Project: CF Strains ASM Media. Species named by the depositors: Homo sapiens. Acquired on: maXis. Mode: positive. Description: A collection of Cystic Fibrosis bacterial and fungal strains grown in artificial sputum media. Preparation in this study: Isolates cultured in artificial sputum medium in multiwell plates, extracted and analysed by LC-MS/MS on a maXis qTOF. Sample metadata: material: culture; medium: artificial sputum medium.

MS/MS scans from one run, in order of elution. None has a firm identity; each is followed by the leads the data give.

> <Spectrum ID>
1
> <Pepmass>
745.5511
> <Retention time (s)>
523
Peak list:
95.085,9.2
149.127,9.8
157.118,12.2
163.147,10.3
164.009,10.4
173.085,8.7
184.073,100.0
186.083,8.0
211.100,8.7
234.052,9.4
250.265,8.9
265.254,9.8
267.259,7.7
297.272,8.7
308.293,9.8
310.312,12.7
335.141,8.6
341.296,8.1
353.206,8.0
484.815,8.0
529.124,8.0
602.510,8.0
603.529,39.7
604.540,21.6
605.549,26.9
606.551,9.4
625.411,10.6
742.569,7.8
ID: Ion formula probably C40H78N2O8P+. Class: Glycerophospholipids. Confidence 0.75.
Peak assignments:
604.540 = C35H75NO4P+
310.312 = C20H40NO+
308.293 = C20H38NO+
265.254 = C18H33O+
234.052 = C8H13NO5P+
184.073 = C5H15NO4P+
163.147 = C12H19+
95.085 = C7H11+

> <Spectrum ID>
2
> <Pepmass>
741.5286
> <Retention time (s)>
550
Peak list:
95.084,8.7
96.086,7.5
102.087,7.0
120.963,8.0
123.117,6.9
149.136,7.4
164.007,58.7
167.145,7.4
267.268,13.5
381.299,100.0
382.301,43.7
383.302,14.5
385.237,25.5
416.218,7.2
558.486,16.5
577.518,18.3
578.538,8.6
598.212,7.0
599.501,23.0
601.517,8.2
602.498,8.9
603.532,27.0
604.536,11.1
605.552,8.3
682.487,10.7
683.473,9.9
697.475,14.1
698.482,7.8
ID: Ion formula probably C41H75NO8P+. What was isolated is the M+1 isotope of that ion. Confidence 0.72.

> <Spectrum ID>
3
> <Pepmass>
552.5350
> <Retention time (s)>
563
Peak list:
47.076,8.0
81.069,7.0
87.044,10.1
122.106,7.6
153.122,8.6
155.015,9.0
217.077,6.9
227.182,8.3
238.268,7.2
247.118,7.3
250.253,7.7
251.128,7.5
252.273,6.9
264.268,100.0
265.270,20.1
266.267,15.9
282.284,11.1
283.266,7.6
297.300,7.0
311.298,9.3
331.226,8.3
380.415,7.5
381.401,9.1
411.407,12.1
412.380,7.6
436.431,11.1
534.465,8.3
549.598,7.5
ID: C35H70NO3+; most likely C35H69NO3 as [M+H]+. No structure assigned. Class: Sphingolipids. Confidence 0.80.
Peak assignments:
412.380 = C25H50NO3+
264.268 = C18H34N+
250.253 = C17H32N+
87.044 = C4H7O2+
81.069 = C6H9+

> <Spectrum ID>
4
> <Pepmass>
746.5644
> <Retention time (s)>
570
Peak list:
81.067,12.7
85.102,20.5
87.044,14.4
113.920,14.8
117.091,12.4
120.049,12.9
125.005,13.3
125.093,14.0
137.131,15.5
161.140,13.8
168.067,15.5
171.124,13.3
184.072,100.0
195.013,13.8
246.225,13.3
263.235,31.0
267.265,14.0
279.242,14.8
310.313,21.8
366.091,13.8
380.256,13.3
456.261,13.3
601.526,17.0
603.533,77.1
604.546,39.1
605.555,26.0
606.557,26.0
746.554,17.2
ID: C41H81NO8P+; most likely C41H80NO8P as [M+H]+. No structure assigned. Confidence 0.75.
Peak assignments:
606.557 = C35H77NO4P+
605.555 = C39H73O4+
603.533 = C39H71O4+
310.313 = C20H40NO+
184.072 = C5H15NO4P+
168.067 = C8H10NO3+
137.131 = C10H17+
117.091 = C6H13O2+
87.044 = C4H7O2+
85.102 = C6H13+

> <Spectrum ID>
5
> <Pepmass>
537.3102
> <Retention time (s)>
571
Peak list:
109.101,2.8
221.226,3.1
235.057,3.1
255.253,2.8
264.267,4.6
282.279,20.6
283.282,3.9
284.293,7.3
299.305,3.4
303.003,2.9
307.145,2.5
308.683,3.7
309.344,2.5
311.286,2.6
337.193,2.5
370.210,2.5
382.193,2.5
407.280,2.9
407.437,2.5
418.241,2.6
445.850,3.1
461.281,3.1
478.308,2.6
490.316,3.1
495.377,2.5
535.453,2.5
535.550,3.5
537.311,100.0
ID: Ion formula probably C31H47NaO4P+. This ion alone may not settle the call.

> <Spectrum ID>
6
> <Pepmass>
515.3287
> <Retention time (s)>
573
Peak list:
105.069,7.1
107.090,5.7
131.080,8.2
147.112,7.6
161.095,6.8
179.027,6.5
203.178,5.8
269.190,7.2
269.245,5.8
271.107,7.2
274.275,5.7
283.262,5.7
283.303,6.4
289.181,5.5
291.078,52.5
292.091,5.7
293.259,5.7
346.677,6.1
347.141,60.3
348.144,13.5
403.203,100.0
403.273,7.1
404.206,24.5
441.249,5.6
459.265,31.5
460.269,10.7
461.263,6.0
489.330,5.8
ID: C31H48O4P+; most likely C31H47O4P as [M+H]+. No structure assigned. Confidence 0.84.
Possible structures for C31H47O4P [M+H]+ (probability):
CC(=O)CP(=O)(Oc1ccc(C(C)(C)C)cc1C(C)(C)C)Oc1ccc(C(C)(C)C)cc1C(C)(C)C (in silico) 0.06
CC(C)(C)c1cc2c(c(C(C)(C)C)c1)OP(=O)(O)Oc1c(cc(C(C)(C)C)cc1C(C)(C)C)CCC2 0.06
not listed 0.88
Peak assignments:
459.265 = C27H40O4P+ (loss of C4H8)
403.203 = C23H32O4P+
347.141 = C19H24O4P+
291.078 = C15H16O4P+
271.107 = C13H20O4P+
203.178 = C15H23+
161.095 = C11H13O+
105.069 = C8H9+

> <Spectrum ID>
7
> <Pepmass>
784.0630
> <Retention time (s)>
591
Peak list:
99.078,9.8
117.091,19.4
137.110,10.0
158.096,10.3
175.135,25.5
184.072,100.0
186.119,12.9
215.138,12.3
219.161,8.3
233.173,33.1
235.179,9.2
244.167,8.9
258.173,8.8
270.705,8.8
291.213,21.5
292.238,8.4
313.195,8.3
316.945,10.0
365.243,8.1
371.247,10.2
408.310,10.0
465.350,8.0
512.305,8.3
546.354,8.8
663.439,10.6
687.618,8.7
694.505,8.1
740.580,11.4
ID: Low-mass fragments fit 158.096 C11H12N+.

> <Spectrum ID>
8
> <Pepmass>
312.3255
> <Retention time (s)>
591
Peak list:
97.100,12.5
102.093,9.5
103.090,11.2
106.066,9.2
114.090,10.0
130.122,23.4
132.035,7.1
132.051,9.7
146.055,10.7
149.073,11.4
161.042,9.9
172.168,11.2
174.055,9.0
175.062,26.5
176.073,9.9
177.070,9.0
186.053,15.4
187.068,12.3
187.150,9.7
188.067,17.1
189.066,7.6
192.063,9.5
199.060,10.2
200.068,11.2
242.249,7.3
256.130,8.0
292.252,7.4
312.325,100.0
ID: Ion formula probably C20H42NO+. This scan alone may not settle the call.
